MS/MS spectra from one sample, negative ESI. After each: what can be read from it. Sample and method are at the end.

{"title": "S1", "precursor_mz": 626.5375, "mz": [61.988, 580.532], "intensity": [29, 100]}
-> Best ion formula, uncertain: C37H72NO6-.
Assigned peaks: 580.532 C36H70NO4-

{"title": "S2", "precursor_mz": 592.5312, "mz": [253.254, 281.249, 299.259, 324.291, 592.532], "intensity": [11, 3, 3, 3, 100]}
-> Likely the lipid Cer 37:2;O3 (C37H71NO4, [M-H]-).
Assigned peaks: 253.254 C17H33O-; 281.249 C18H33O2-; 299.259 C18H35O3-; 324.291 C20H38NO2-; 592.532 C37H70NO4- precursor

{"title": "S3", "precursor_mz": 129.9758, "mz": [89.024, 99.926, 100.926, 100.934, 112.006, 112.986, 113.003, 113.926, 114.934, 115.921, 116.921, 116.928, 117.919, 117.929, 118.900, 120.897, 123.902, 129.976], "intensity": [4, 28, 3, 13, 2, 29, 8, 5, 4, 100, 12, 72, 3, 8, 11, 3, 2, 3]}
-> Reads as inorganic or metal-containing ion.
